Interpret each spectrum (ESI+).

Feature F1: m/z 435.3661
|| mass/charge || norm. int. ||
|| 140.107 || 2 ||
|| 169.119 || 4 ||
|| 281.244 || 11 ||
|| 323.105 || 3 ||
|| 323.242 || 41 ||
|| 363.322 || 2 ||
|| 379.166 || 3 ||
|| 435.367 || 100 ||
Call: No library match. Formula candidates: C24H51O6+ (42% of fragment height). RT 1118 s.

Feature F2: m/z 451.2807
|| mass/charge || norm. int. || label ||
|| 96.081 || 12 ||  ||
|| 109.101 || 22 || C8H13+ ||
|| 113.000 || 40 || CH6O4P+ ||
|| 121.101 || 13 || C9H13+ ||
|| 123.117 || 16 || C9H15+ ||
|| 135.080 || 14 || C9H11O+ ||
|| 140.143 || 20 ||  ||
|| 149.059 || 43 || C9H9O2+ ||
|| 163.148 || 11 || C12H19+ ||
|| 227.125 || 18 ||  ||
|| 296.219 || 14 ||  ||
|| 338.265 || 23 ||  ||
|| 339.250 || 100 ||  ||
|| 339.288 || 47 || C21H39O3+ ||
Call: Likely formula C22H43O7P ([M+H]+, ion C22H44O7P+). Confidence 0.76. RT 1121 s.
Ranked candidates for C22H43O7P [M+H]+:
0.44 CCCCCCCCC=CCCCCCCCC(=O)OCC(O)COP(=O)(O)OC
0.09 CCCCCCCCC=CCCCCCCCC(=O)OC(CO)COP(=O)(O)OC
0.47 something else

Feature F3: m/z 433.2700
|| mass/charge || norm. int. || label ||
|| 95.085 || 4 ||  ||
|| 98.984 || 7 || H4O4P+ ||
|| 109.101 || 4 || C8H13+ ||
|| 113.000 || 21 || CH6O4P+ ||
|| 123.117 || 3 ||  ||
|| 149.059 || 5 || C9H9O2+ ||
|| 169.026 || 100 || C4H10O5P+ ||
|| 170.141 || 5 ||  ||
|| 187.144 || 3 ||  ||
|| 210.950 || 3 ||  ||
|| 247.168 || 5 ||  ||
|| 265.252 || 58 || C18H33O+ ||
Call: Ion formula probably C22H42O6P+. This ion alone may not settle the call. Confidence 0.72. RT 1124 s.

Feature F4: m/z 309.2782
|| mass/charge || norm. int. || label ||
|| 95.085 || 36 || C7H11+ ||
|| 97.101 || 21 || C7H13+ ||
|| 109.101 || 100 || C8H13+ ||
|| 121.101 || 17 || C9H13+ ||
|| 123.117 || 53 || C9H15+ ||
|| 137.132 || 29 || C10H17+ ||
|| 149.059 || 42 ||  ||
|| 149.132 || 26 || C11H17+ ||
|| 151.148 || 36 || C11H19+ ||
|| 165.163 || 15 || C12H21+ ||
|| 251.236 || 19 || C17H31O+ ||
|| 267.267 || 16 || C18H35O+ ||
|| 291.266 || 25 || C20H35O+ ||
|| 309.274 || 52 ||  ||
Call: Likely formula C20H36O2 ([M+H]+, ion C20H37O2+). Confidence 0.81. RT 1125 s.

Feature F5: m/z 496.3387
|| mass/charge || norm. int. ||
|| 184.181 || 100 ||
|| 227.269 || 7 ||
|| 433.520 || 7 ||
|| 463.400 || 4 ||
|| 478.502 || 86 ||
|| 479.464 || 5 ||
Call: Ion formula probably C24H51NO7P+. Confidence 0.85. RT 1127 s.

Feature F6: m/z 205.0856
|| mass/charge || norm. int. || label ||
|| 107.049 || 26 || C7H7O+ ||
|| 107.085 || 15 || C8H11+ ||
|| 109.101 || 13 ||  ||
|| 121.101 || 28 || C9H13+ ||
|| 135.080 || 100 || C9H11O+ ||
|| 135.116 || 26 ||  ||
|| 149.059 || 33 || C9H9O2+ ||
|| 149.096 || 22 || C10H13O+ ||
|| 149.132 || 32 ||  ||
|| 159.080 || 19 || C11H11O+ ||
|| 177.090 || 36 || C11H13O2+ ||
|| 177.127 || 27 ||  ||
|| 188.164 || 13 ||  ||
|| 205.088 || 18 ||  ||
Call: Ion formula probably C12H13O3+. Confidence 0.62. RT 1128 s.
Ranked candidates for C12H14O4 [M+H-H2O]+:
0.17 4-(4-ethoxyphenyl)-4-oxobutanoic acid, CCOc1ccc(C(=O)CCC(=O)O)cc1
0.83 something else

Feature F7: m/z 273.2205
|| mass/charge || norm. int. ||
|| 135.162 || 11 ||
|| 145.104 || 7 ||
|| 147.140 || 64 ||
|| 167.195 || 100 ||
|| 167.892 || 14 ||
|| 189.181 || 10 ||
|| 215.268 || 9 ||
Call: Composition C19H29O+; not identified further. A better scan would help confirm this. Much of the strong signal is not assigned to this ion. RT 1131 s.

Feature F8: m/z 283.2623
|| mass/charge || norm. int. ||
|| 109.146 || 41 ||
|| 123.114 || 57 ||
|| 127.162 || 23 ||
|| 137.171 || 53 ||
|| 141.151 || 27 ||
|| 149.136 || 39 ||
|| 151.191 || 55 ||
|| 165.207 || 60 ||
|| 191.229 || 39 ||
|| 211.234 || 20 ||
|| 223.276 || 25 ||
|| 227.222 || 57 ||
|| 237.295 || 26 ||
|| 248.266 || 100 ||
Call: Composition C18H35O2+; not identified further. A better scan would help confirm this. Much of the strong signal is not assigned to this ion. RT 1131 s.

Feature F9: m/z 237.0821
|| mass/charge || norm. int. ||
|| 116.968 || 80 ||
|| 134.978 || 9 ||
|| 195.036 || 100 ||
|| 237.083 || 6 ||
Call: Reads as calcium adduct ion (CaC8H21O3S+). Confidence 0.93. RT 1132 s.

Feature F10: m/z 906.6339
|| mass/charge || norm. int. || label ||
|| 133.086 || 12 || C6H13O3+ ||
|| 255.231 || 100 || C16H31O2+ ||
Call: [M+NH4]+ of C44H88O17; a weak lead is CCCCCCCCCCCCCC(=O)OCCOCCOCCOCCOCCOCCOCCOCCOCCOCCOCCOCCOCCOCCOCCO or something close to it. Confidence 0.51. RT 1140 s.
Ranked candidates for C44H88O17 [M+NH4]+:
0.51 CCCCCCCCCCCCCC(=O)OCCOCCOCCOCCOCCOCCOCCOCCOCCOCCOCCOCCOCCOCCOCCO
0.49 something else

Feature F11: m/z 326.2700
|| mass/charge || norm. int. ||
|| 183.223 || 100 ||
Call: Ion formula probably C19H36NO3+. A better scan would help confirm this. Much of the strong signal is not assigned to this ion. RT 1143 s.

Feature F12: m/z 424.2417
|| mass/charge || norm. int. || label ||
|| 123.117 || 5 || C9H15+ ||
|| 140.106 || 4 ||  ||
|| 149.059 || 9 || C9H9O2+ ||
|| 191.070 || 7 || C11H11O3+ ||
|| 220.107 || 5 || C11H14N3O2+ ||
|| 238.118 || 12 || C11H16N3O3+ ||
|| 239.102 || 20 || C11H15N2O4+ ||
|| 304.165 || 7 || C16H22N3O3+ ||
|| 322.175 || 100 || C16H24N3O4+ ||
|| 323.159 || 37 || C16H23N2O5+ ||
|| 340.186 || 35 || C16H26N3O5+ ||
|| 388.222 || 41 || C21H30N3O4+ ||
|| 406.232 || 96 || C21H32N3O5+ ||
|| 424.243 || 60 || precursor ||
Call: Ion formula probably C21H34N3O6+. Confidence 0.58. RT 1151 s.

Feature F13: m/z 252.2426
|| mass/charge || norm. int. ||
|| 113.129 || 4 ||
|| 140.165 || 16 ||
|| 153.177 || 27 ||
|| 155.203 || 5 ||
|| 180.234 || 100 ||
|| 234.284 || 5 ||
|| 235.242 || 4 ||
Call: Composition C15H30N3+; not identified further. A better scan would help confirm this. Much of the strong signal is not assigned to this ion. RT 1152 s.

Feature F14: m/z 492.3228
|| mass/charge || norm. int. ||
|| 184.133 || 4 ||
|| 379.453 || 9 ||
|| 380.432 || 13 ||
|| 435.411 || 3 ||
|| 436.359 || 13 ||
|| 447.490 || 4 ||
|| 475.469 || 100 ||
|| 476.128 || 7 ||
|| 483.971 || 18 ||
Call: Ion formula probably C28H47NO4P+. A better scan would help confirm this. Much of the strong signal is not assigned to this ion. RT 1157 s.

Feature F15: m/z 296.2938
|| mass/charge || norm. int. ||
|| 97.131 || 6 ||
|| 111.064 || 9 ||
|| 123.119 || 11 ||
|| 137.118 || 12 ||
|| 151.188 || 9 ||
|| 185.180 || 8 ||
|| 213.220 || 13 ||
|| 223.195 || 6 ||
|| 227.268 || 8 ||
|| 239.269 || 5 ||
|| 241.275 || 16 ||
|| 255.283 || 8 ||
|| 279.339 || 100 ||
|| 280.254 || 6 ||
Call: Ion formula probably C19H38NO+. Much of the strong signal is not assigned to this ion. RT 1157 s.

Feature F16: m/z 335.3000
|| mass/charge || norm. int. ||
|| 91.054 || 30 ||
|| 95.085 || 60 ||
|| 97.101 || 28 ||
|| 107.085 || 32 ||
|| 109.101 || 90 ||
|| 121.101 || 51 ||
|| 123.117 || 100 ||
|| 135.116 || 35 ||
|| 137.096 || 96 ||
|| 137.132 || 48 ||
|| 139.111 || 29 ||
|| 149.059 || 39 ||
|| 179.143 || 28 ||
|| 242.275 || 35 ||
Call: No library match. No confident formula. Fragments with one fitting formula: 135.116 C10H15+, 123.117 C9H15+, 121.101 C9H13+, 109.101 C8H13+, 107.085 C8H11+, 97.101 C7H13+, 95.085 C7H11+, 91.054 C7H7+. RT 1157 s.

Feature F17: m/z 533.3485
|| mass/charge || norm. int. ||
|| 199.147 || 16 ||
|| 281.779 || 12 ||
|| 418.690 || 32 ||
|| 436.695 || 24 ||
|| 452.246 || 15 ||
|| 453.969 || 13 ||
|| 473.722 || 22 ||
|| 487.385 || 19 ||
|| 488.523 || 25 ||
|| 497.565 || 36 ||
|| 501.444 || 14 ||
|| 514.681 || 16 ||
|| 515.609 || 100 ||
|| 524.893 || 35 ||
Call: Ion formula probably C30H50N2O4P+. This ion alone may not settle the call. RT 1160 s.

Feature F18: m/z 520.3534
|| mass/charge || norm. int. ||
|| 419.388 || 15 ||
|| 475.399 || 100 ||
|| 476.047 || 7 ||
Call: Ion formula probably C30H51NO4P+. A better scan would help confirm this. Much of the strong signal is not assigned to this ion. RT 1161 s.

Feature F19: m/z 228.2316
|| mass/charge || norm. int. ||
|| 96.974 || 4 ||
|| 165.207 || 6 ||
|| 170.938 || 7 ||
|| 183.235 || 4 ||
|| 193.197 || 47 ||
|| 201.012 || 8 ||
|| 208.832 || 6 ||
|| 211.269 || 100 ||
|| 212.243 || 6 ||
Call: Ion formula probably C14H30NO+. Much of the strong signal is not assigned to this ion. RT 1171 s.

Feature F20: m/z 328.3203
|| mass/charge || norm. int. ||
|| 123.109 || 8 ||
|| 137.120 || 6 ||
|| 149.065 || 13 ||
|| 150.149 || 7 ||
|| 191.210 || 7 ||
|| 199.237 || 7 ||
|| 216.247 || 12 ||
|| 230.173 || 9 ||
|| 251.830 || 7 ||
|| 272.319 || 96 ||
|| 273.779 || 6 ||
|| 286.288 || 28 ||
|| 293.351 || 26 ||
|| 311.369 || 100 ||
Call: Ion formula probably C20H42NO2+. Much of the strong signal is not assigned to this ion. RT 1172 s.

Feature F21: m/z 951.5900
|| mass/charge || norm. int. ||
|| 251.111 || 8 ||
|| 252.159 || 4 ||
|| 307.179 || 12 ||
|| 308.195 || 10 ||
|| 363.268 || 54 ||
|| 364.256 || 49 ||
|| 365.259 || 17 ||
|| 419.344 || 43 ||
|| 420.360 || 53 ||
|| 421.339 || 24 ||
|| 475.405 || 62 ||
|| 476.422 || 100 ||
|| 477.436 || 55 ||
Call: Ion formula probably C56H87O8P2+. What was isolated is the M+2 isotope of that ion. Confidence 0.53. RT 1174 s.

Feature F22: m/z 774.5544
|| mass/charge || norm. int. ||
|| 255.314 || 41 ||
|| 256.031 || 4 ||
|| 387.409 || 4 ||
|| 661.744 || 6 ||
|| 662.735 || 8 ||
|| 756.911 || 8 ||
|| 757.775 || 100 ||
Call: Composition C38H80NO14+; not identified further. A better scan would help confirm this. Much of the strong signal is not assigned to this ion. RT 1177 s.

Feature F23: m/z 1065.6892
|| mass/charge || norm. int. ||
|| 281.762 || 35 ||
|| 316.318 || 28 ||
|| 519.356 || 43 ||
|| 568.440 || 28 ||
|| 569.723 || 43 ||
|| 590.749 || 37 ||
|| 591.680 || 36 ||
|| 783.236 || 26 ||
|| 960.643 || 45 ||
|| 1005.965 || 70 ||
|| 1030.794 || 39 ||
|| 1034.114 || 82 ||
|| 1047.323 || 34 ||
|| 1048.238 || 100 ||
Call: Ion formula probably C52H104N2NaO14P2+. This ion alone may not settle the call. Much of the strong signal is not assigned to this ion. RT 1187 s.

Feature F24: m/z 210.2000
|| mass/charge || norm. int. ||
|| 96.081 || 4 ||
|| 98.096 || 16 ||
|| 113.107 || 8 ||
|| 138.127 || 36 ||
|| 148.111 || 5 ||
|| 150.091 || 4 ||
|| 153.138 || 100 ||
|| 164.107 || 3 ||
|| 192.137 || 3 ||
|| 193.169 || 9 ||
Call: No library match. No confident formula. RT 1190 s.

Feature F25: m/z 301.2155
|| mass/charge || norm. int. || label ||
|| 188.083 || 10 ||  ||
|| 189.091 || 29 || C12H13O2+ ||
|| 216.114 || 4 ||  ||
|| 217.122 || 100 || C14H17O2+ ||
|| 301.216 || 57 || precursor ||
Call: Likely formula C20H28O2 ([M+H]+, ion C20H29O2+). Confidence 0.86. RT 1194 s.

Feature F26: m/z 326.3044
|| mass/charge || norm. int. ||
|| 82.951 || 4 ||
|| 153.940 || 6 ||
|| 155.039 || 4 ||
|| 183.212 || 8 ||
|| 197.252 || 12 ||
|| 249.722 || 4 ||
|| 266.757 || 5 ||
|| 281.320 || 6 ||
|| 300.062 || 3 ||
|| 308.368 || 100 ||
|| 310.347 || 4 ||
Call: Composition C20H40NO2+; not identified further. Much of the strong signal is not assigned to this ion. RT 1201 s.

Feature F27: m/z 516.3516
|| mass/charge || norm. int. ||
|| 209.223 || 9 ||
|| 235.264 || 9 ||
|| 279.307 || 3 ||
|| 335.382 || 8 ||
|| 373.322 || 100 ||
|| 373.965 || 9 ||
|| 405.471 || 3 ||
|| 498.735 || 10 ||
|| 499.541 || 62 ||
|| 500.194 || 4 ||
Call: Composition C27H50NO8+; not identified further. A better scan would help confirm this. RT 1202 s.

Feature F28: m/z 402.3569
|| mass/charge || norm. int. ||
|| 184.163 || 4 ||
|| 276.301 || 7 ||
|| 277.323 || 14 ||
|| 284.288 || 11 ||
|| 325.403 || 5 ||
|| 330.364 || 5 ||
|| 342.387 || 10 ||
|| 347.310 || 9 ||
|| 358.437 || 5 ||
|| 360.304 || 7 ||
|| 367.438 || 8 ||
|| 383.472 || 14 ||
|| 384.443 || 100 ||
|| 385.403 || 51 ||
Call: Ion formula probably C23H48NO4+. A better scan would help confirm this. Much of the strong signal is not assigned to this ion. RT 1203 s.

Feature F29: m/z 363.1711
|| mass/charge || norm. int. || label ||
|| 251.046 || 97 || C12H12O4P+ ||
|| 307.108 || 100 || C16H20O4P+ ||
|| 363.171 || 28 || precursor ||
Call: Ion formula probably C20H28O4P+. Confidence 0.54. RT 1205 s.
Ranked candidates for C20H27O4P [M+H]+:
0.23 bis(4-tert-butylphenyl) hydrogen phosphate, CC(C)(C)c1ccc(OP(=O)(O)Oc2ccc(C(C)(C)C)cc2)cc1
0.08 bis(2-tert-butylphenyl) hydrogen phosphate, CC(C)(C)c1ccccc1OP(=O)(O)Oc1ccccc1C(C)(C)C
0.69 something else

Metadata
Organism or sample type: Homo sapiens
Acquired on: LTQ Orbitrap Velos
Study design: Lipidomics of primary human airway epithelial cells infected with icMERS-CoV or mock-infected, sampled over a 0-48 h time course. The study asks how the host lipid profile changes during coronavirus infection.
Sample: time: 0 h; treatment: mock infection; method: lipidomics LC-MS/MS positive mode, HSS T3 column, LTQ Orbitrap Velos; material: primary human airway epithelial cells
Dataset: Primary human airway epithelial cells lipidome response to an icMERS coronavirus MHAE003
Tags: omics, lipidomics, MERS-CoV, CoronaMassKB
